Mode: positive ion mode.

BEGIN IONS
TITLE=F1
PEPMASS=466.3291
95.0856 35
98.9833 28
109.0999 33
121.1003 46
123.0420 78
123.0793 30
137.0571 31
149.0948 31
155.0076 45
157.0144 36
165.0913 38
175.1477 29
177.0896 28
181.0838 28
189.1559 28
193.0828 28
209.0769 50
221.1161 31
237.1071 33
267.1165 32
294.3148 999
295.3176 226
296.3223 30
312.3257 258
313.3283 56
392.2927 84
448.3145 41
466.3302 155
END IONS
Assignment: A weak lead: LPE O-18:1, C23H48NO6P, [M+H]+. A better scan would help confirm this. (p = 0.65). Retention time: 7.3 min.
Annotated peaks: m/z 466.3302 C23H49NO6P+ precursor; m/z 392.2927 C20H43NO4P+; m/z 312.3257 C20H42NO+; m/z 294.3148 C20H40N+; m/z 121.1003 C9H13+

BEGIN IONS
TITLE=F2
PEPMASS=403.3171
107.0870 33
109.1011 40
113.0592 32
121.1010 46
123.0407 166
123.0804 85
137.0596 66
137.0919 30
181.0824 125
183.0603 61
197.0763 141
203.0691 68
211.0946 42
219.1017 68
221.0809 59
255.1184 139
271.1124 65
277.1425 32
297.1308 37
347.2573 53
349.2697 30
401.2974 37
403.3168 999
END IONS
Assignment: By mass alone: 121.1010 C9H13+, 109.1011 C8H13+. Retention time: 8.1 min.

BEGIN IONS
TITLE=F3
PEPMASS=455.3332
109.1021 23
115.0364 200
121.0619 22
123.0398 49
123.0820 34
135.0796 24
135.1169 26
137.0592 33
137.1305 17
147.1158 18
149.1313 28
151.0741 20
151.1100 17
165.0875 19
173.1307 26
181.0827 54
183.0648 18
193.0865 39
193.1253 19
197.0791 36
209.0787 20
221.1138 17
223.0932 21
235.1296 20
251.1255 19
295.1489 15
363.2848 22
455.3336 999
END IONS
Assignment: Best ion formula, uncertain: C24H48NaO6+. A better scan would help confirm this. (p = 0.76). Retention time: 7.2 min.
Annotated peaks: m/z 455.3336 C24H48NaO6+ precursor; m/z 363.2848 C21H40NaO3+; m/z 197.0791 C8H14NaO4+; m/z 181.0827 C8H14NaO3+; m/z 151.1100 C8H16NaO+; m/z 147.1158 C11H15+; m/z 137.0592 C8H9O2+; m/z 135.1169 C10H15+; m/z 135.0796 C9H11O+; m/z 121.0619 C6H10NaO+; m/z 115.0364 C3H8NaO3+; m/z 109.1021 C8H13+

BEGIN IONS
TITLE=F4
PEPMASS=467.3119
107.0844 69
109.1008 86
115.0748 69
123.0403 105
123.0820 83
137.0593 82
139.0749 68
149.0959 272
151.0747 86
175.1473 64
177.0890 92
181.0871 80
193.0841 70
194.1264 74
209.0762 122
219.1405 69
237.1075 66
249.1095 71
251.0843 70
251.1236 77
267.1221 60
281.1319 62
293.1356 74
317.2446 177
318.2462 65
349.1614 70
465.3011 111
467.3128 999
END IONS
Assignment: The ion is C28H44NaO4+. This ion alone may not settle the call. Retention time: 7.2 min.

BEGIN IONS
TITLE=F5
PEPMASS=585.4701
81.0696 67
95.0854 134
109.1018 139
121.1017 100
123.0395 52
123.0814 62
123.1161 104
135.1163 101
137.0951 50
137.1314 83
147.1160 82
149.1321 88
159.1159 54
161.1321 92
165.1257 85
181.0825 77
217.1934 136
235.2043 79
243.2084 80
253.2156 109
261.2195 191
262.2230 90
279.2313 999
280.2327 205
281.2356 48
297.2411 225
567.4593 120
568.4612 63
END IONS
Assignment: Best ion formula, uncertain: C34H65O7+. Retention time: 7.4 min.
Annotated peaks: m/z 567.4593 C34H63O6+; m/z 297.2411 C18H33O3+; m/z 279.2313 C18H31O2+; m/z 253.2156 C16H29O2+; m/z 235.2043 C16H27O+; m/z 161.1321 C12H17+; m/z 159.1159 C12H15+; m/z 149.1321 C11H17+; m/z 147.1160 C11H15+; m/z 137.0951 C9H13O+; m/z 135.1163 C10H15+; m/z 123.1161 C9H15+; m/z 123.0814 C8H11O+; m/z 121.1017 C9H13+; m/z 109.1018 C8H13+; m/z 95.0854 C7H11+; m/z 81.0696 C6H9+

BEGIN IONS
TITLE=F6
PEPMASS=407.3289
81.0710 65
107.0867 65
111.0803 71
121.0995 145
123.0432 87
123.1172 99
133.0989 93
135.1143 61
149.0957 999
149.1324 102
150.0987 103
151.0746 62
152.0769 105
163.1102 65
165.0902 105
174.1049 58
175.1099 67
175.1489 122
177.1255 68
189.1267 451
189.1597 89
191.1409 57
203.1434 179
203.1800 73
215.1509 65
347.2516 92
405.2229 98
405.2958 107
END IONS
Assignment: By mass alone: 149.1324 C11H17+, 123.1172 C9H15+. Retention time: 7.3 min.

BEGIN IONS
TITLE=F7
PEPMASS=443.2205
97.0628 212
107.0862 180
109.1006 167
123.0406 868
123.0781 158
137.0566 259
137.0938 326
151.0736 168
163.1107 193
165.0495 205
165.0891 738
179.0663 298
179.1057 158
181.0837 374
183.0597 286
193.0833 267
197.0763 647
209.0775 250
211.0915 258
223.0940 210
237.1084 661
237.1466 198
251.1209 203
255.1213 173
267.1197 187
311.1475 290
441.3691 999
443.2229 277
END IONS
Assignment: By mass alone: 109.1006 C8H13+, 107.0862 C8H11+. Retention time: 8.8 min.

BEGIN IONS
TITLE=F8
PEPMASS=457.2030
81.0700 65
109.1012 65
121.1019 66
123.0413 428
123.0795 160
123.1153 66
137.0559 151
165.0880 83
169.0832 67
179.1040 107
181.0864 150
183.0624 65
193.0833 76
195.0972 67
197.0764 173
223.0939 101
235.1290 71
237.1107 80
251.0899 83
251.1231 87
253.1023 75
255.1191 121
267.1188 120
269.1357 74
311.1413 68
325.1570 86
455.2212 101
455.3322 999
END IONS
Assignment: By mass alone: 121.1019 C9H13+, 109.1012 C8H13+, 81.0700 C6H9+. Retention time: 8.4 min.

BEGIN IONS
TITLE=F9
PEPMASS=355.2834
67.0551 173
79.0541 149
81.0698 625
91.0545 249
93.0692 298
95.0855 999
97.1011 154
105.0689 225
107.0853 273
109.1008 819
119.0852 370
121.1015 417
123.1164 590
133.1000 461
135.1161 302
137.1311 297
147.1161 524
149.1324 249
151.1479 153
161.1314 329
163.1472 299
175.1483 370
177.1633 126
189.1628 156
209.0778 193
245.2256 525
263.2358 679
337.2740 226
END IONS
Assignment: Likely formula C21H38O4 ([M+H]+, ion C21H39O4+). (p = 0.95). Retention time: 7.6 min.
Annotated peaks: m/z 337.2740 C21H37O3+; m/z 263.2358 C18H31O+; m/z 245.2256 C18H29+; m/z 189.1628 C14H21+; m/z 177.1633 C13H21+; m/z 175.1483 C13H19+; m/z 163.1472 C12H19+; m/z 161.1314 C12H17+; m/z 151.1479 C11H19+; m/z 149.1324 C11H17+; m/z 147.1161 C11H15+; m/z 135.1161 C10H15+; m/z 123.1164 C9H15+; m/z 121.1015 C9H13+; m/z 119.0852 C9H11+; m/z 109.1008 C8H13+; m/z 107.0853 C8H11+; m/z 105.0689 C8H9+; m/z 97.1011 C7H13+; m/z 95.0855 C7H11+; m/z 93.0692 C7H9+; m/z 91.0545 C7H7+; m/z 81.0698 C6H9+; m/z 79.0541 C6H7+; m/z 67.0551 C5H7+

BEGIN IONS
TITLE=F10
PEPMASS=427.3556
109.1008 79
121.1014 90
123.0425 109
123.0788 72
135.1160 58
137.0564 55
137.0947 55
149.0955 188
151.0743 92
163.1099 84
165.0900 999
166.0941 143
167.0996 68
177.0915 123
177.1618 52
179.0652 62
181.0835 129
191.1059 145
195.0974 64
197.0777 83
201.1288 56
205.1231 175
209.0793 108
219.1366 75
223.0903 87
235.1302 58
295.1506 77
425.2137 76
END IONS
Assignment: Likely formula C29H46O2 ([M+H]+, ion C29H47O2+). Likely class: Prenol lipids. (p = 0.73). Retention time: 8.2 min.
Annotated peaks: m/z 219.1366 C14H19O2+; m/z 205.1231 C13H17O2+; m/z 191.1059 C12H15O2+; m/z 177.0915 C11H13O2+; m/z 165.0900 C10H13O2+; m/z 151.0743 C9H11O2+; m/z 149.0955 C10H13O+; m/z 135.1160 C10H15+; m/z 121.1014 C9H13+; m/z 109.1008 C8H13+

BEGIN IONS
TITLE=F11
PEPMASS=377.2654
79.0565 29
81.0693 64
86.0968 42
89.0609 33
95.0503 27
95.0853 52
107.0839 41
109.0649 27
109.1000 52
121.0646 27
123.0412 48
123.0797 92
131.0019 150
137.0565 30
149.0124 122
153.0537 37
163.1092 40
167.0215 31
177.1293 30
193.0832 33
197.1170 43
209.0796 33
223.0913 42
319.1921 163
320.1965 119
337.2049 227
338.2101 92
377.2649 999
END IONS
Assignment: By mass alone: 109.0649 C7H9O+, 95.0853 C7H11+, 86.0968 C5H12N+, 81.0693 C6H9+. Commonly read as 86.0968 (leucine or isoleucine immonium), though other structures fit. Retention time: 7.6 min.

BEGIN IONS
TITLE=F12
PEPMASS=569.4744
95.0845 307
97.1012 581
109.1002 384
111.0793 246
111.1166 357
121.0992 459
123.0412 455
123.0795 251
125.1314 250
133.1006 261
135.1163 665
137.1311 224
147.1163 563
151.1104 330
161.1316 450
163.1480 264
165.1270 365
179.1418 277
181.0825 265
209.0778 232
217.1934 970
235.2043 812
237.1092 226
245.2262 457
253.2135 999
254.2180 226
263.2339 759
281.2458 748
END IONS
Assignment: By mass alone: 163.1480 C12H19+, 161.1316 C12H17+, 147.1163 C11H15+, 135.1163 C10H15+, 133.1006 C10H13+, 111.1166 C8H15+, 97.1012 C7H13+. Retention time: 8.3 min.

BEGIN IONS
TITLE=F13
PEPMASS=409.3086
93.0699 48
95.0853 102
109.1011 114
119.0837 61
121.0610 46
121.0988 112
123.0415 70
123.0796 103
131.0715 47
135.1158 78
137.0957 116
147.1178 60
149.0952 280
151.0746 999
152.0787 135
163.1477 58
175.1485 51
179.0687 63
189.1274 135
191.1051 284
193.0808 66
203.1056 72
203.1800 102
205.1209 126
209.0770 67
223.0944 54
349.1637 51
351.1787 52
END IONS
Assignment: Best ion formula, uncertain: C28H41O2+. A better scan would help confirm this. (p = 0.83). Retention time: 7.9 min.
Annotated peaks: m/z 203.1800 C15H23+; m/z 203.1056 C13H15O2+; m/z 189.1274 C13H17O+; m/z 175.1485 C13H19+; m/z 163.1477 C12H19+; m/z 151.0746 C9H11O2+; m/z 149.0952 C10H13O+; m/z 137.0957 C9H13O+; m/z 135.1158 C10H15+; m/z 123.0796 C8H11O+; m/z 109.1011 C8H13+; m/z 95.0853 C7H11+; m/z 93.0699 C7H9+

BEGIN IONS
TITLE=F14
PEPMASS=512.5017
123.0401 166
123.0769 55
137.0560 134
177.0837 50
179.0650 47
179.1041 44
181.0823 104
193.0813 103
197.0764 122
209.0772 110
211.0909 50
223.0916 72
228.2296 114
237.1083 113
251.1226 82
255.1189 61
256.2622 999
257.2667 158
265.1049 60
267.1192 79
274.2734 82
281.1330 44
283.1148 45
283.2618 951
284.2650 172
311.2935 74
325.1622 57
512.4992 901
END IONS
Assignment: Candidate ion formulas, none certain: C32H66NO3+ (score 0.37, explains 33%). Retention time: 9.1 min.

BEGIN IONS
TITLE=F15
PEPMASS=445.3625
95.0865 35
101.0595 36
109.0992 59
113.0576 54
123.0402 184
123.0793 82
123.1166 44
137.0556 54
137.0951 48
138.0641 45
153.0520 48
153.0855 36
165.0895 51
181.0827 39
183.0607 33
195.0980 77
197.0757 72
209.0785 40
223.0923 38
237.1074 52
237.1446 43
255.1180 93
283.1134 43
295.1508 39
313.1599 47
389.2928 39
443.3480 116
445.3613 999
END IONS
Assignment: By mass alone: 123.1166 C9H15+. Retention time: 8.8 min.

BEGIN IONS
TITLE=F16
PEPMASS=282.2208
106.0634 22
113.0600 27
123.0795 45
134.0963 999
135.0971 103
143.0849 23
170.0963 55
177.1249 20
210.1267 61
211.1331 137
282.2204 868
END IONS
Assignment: Tentatively N-phenyl-4-(2,4,4-trimethylpentan-2-yl)aniline, CC(C)(C)CC(C)(C)c1ccc(Nc2ccccc2)cc1 (C20H27N, [M+H]+). (p = 0.57). Retention time: 8.2 min.
Annotated peaks: m/z 282.2204 C20H28N+ precursor; m/z 210.1267 C15H16N+; m/z 170.0963 C12H12N+; m/z 134.0963 C9H12N+
Structure candidates for C20H27N [M+H]+, most likely first: 57% N-phenyl-4-(2,4,4-trimethylpentan-2-yl)aniline, CC(C)(C)CC(C)(C)c1ccc(Nc2ccccc2)cc1; 10% DBDPA, CC(C)(C)c1ccc(Nc2ccc(C(C)(C)C)cc2)cc1; 6% 4-(2-methylheptan-2-yl)-N-phenylaniline, CCCCCC(C)(C)c1ccc(Nc2ccccc2)cc1; 27% other

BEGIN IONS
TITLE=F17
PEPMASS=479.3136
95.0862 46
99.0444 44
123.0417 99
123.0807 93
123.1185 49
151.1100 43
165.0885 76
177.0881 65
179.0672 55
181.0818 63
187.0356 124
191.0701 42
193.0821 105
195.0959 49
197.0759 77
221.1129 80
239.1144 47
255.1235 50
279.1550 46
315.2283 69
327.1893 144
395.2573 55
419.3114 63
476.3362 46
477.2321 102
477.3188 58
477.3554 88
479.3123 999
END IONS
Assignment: By mass alone: 123.0807 C8H11O+, 99.0444 C5H7O2+, 95.0862 C7H11+. Retention time: 7.5 min.

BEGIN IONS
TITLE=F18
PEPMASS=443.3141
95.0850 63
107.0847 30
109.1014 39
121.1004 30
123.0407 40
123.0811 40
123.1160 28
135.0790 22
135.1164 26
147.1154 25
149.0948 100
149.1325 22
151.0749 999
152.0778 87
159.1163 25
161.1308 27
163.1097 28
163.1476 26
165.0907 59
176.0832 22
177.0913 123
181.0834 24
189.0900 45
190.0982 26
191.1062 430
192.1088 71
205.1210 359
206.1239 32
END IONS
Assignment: [M+H]+ of C28H42O4; a weak lead is CC(=CCCC1(C)CCc2c(C)c(O)cc(C)c2O1)CCC=C(C)CCCC(C)C(=O)O or something close to it. (p = 0.52). Retention time: 7.8 min.
Annotated peaks: m/z 191.1062 C12H15O2+; m/z 189.0900 C12H13O2+; m/z 177.0913 C11H13O2+; m/z 165.0907 C10H13O2+; m/z 151.0749 C9H11O2+; m/z 95.0850 C7H11+
Structure candidates for C28H42O4 [M+H]+, most likely first: 8% CC(=CCCC1(C)CCc2c(C)c(O)cc(C)c2O1)CCC=C(C)CCCC(C)C(=O)O; 8% COc1cc(C)c2c(c1)CCC(C)(CCC=C(C)CCC=C(C)CCCC(C)C(=O)O)O2; 7% CC(=CCCC1(C)CCc2cc(O)c(C)c(C)c2O1)CCC=C(C)CCCC(C)C(=O)O (in silico); 4% COC(=O)C(C)CCCC(C)=CCCC(C)=CCCC1(C)CCc2cc(O)cc(C)c2O1; 73% other

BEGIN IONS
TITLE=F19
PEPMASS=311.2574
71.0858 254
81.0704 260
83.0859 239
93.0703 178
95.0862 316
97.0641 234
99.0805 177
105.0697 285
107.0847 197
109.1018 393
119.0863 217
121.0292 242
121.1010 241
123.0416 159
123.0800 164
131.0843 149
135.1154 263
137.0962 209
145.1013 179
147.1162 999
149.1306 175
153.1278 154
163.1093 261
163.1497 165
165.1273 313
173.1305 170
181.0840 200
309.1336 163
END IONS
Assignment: A weak lead: FA 18:2;O methyl ester, C19H34O3, [M+H]+. (p = 0.54). Retention time: 8.0 min.
Annotated peaks: m/z 165.1273 C11H17O+; m/z 153.1278 C10H17O+; m/z 147.1162 C11H15+; m/z 145.1013 C11H13+; m/z 137.0962 C9H13O+; m/z 123.0800 C8H11O+; m/z 121.1010 C9H13+; m/z 119.0863 C9H11+; m/z 109.1018 C8H13+; m/z 107.0847 C8H11+; m/z 105.0697 C8H9+; m/z 99.0805 C6H11O+; m/z 97.0641 C6H9O+; m/z 95.0862 C7H11+; m/z 93.0703 C7H9+; m/z 83.0859 C6H11+; m/z 81.0704 C6H9+; m/z 71.0858 C5H11+

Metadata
Species: Mus musculus
Acquired on: maXis
Preparation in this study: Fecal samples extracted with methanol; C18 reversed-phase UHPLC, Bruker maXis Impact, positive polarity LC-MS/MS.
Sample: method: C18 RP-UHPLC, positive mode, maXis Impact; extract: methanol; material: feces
Project: SEED Mouse Fecal
